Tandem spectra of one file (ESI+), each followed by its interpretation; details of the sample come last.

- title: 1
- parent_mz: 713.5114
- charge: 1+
> 81.0703 13 <C6H9+>
> 82.0736 5
> 83.0858 8 <C6H11+>
> 84.0449 10 <C4H6NO+>
> 85.1017 6 <C6H13+>
> 86.0967 73 <C5H12N+>
> 91.9042 13
> 95.0858 21 <C7H11+>
> 96.0891 6
> 97.1016 10 <C7H13+>
> 102.0551 35 <C4H8NO2+>
> 109.1014 13 <C8H13+>
> 123.1170 8 <C9H15+>
> 199.1804 46 <C11H23N2O+>
> 227.1763 42 <C12H23N2O2+>
> 231.1707 15 <C11H23N2O3+>
> 240.2329 14 <C15H30NO+>
> 251.2289 5
> 299.2588 15 <C18H35O3+>
> 300.2620 16
> 342.2637 13 <C19H36NO4+>
> 344.2550 7 <C17H34N3O4+>
> 370.2596 57 <C20H36NO5+>
> 483.3417 30 <C26H47N2O6+>
> 520.3681 5
> 523.4750 11
> 524.4763 100
> 608.5880 6
-> Likely formula C37H68N4O9 ([M+H]+, ion C37H69N4O9+). Class: Carboxylic acids and derivatives. Confidence 0.92. Retention 321 s.
Possible structures for C37H68N4O9 [M+H]+ (probability): Gageotetrin C, CCC(C)CC(C)CCCCC(O)CC(=O)NC(CCC(=O)O)C(=O)NC(CC(C)C)C(=O)NC(CC(C)C)C(=O)NC(CC(C)C)C(=O)O (6%) | CCC(C)CC(C)CCCCCC(O)CC(=O)NC(CCC(=O)O)C(=O)NC(CC(C)C)C(=O)NC(CC(C)C)C(=O)NC(C(=O)O)C(C)C (in silico) (4%) | CCC(C)CCCCCCCCC(O)CC(=O)NC(CCC(=O)O)C(=O)NC(CC(C)C)C(=O)NC(CC(C)C)C(=O)NC(C(=O)O)C(C)C (in silico) (3%) | something else (87%)

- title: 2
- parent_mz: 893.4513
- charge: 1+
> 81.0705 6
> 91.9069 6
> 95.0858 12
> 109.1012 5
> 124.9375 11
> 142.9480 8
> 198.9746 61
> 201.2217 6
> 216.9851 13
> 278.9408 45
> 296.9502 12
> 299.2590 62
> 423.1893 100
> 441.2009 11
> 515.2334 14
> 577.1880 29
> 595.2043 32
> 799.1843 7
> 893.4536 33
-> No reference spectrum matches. No formula scored well. By mass alone: 109.1012 C8H13+, 95.0858 C7H11+, 81.0705 C6H9+. Retention 325 s.

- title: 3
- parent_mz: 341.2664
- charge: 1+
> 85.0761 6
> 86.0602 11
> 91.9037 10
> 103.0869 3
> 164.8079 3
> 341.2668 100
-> Ion formula C18H38NaO4+; adduct and structure open. This ion alone may not settle the call. Retention 331 s.

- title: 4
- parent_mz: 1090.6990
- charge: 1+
> 75.0404 5
> 91.9016 7
> 91.9063 9
> 160.9180 5
> 281.1830 10
> 320.2314 16 <C16H31N3NaO2+>
> 355.9101 6
> 365.2529 16
> 391.2686 62
> 424.2328 6
> 463.2541 24
> 689.4773 10
> 721.4471 46
> 760.5163 18
> 832.5044 13
> 1090.6991 100 <precursor>
-> Tentative composition C54H97N7NaO14+. This ion alone may not settle the call. Confidence 0.68. Retention 338 s.

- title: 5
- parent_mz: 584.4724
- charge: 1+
> 87.0440 9 <C4H7O2+>
> 89.0599 100 <C4H9O2+>
> 91.9036 13
> 93.8596 5
> 132.8668 5
> 133.0861 62 <C6H13O3+>
> 177.1124 23 <C8H17O4+>
> 248.1478 5
> 371.2274 27 <C16H35O9+>
-> [M+NH4]+ of C30H62O9; a weak lead is CCCCCCCCCCCCCCOCCOCCOCCOCCOCCOCCOCCOCCO or something close to it. Confidence 0.60. Retention 340 s.
Possible structures for C30H62O9 [M+NH4]+ (probability): CCCCCCCCCCCCCCOCCOCCOCCOCCOCCOCCOCCOCCO (60%) | something else (40%)

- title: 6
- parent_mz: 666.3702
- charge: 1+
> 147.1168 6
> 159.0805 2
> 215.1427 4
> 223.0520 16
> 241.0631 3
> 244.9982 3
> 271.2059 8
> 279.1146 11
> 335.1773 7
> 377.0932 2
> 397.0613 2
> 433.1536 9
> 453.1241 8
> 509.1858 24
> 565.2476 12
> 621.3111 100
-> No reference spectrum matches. Formula candidates: C35H58NO7P2+ 0.12. Neutral losses: C2H7N to 621.3111. By mass alone: 147.1168 C11H15+. Retention 353 s.

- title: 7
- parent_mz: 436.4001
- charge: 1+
> 83.0862 3
> 85.1013 14 <C6H13+>
> 89.0599 100
> 107.0699 6 <C4H11O3+>
> 111.1172 4 <C8H15+>
> 133.0861 40
> 149.0236 25
> 151.0969 4 <C6H15O4+>
> 167.0345 3
> 177.1124 9
> 195.1227 36 <C8H19O5+>
> 419.3731 43 <C24H51O5+ (loss of NH3)>
-> Likely 2-[2-[2-(2-hexadecoxyethoxy)ethoxy]ethoxy]ethanol, CCCCCCCCCCCCCCCCOCCOCCOCCOCCO or a close isomer (C24H50O5, [M+NH4]+). Class: Organooxygen compounds. Confidence 0.72. Retention 356 s.
Possible structures for C24H50O5 [M+NH4]+ (probability): 2-[2-[2-(2-hexadecoxyethoxy)ethoxy]ethoxy]ethanol, CCCCCCCCCCCCCCCCOCCOCCOCCOCCO (72%) | something else (28%)

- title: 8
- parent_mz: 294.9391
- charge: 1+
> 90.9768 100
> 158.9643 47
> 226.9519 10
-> Likely inorganic or metal-containing ion. Confidence 0.80. Retention 458 s.

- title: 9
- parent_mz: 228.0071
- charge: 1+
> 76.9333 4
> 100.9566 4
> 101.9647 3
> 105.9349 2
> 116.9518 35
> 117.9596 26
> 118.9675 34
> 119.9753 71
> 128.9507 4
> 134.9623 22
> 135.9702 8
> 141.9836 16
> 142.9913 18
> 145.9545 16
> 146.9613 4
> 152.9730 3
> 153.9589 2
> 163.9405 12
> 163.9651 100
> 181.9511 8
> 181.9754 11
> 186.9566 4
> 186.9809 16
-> Likely inorganic or metal-containing ion. Confidence 0.80. Retention 466 s.

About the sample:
Source: Bacillus subtilis
Mass spectrometer: Q Exactive
Preparation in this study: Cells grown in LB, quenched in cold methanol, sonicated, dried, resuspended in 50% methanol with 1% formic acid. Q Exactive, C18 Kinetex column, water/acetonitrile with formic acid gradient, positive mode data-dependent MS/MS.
Title: Bacillus-Fungus interaction IV
Keywords: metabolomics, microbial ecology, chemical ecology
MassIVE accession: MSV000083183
